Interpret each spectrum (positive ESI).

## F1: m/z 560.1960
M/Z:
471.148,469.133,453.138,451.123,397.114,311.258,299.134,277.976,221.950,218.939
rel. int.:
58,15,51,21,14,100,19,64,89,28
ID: Neutral losses: C3H9NO2 to 469.133. It comes off at 1076 s.

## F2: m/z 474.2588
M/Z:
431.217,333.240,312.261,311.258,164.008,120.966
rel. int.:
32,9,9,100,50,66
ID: Composition C21H42NNaO7P+; not identified further. It comes off at 1079 s.

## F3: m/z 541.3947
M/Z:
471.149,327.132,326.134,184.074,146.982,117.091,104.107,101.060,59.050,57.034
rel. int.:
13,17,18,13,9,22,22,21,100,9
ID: [M+H]+ of C27H56O10; best candidate, uncertain: PPG (9), CC(O)COC(C)COC(C)COC(C)COC(C)COC(C)COC(C)COC(C)COC(C)CO. It comes off at 1080 s.
Candidates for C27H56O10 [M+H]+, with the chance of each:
PPG (9), CC(O)COC(C)COC(C)COC(C)COC(C)COC(C)COC(C)COC(C)COC(C)CO: 0.69
none of these: 0.31
Assigned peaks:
57.034 = C3H5O+
59.050 = C3H7O+
101.060 = C5H9O2+
117.091 = C6H13O2+
184.074 = C9H12O4+•

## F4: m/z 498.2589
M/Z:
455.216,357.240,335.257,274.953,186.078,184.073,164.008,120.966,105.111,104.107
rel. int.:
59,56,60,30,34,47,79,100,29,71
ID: Composition C23H42NNaO7P+; not identified further. It comes off at 1084 s.
Assigned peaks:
104.107 = C5H14NO+
164.008 = C2H8NNaO4P+
335.257 = C19H36NaO3+ (loss of C4H6NO4P)

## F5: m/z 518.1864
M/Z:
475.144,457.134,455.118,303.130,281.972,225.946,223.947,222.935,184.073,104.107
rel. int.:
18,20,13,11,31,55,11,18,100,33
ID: Small ions: 104.107 C5H14NO+. It comes off at 1079 s.

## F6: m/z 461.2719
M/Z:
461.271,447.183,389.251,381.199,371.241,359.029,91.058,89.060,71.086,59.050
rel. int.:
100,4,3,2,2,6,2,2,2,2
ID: Tentative composition C21H42NaO9+. The call may need more than this one scan. It comes off at 1076 s.

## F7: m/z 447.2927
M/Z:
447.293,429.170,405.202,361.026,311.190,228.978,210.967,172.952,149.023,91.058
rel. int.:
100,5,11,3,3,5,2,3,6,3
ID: Composition C21H44NaO8+; not identified further. This ion alone may not settle the call. It comes off at 1085 s.

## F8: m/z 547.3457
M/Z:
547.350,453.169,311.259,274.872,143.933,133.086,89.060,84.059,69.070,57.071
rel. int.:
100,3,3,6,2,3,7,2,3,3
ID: Likely formula C26H52O10 ([M+Na]+, ion C26H52NaO10+). This ion alone may not settle the call. It comes off at 1079 s.
Assigned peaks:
57.071 = C4H9+
69.070 = C5H9+
89.060 = C4H9O2+
133.086 = C6H13O3+
311.259 = C19H35O3+
547.350 = precursor

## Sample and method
Species: Bathymodiolus puteoserpentis
Mass spectrometer: Q Exactive
Preparation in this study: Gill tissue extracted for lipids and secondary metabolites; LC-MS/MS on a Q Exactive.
Sample metadata: material: gill tissue
Title: Bathymodiolus comp
Accession: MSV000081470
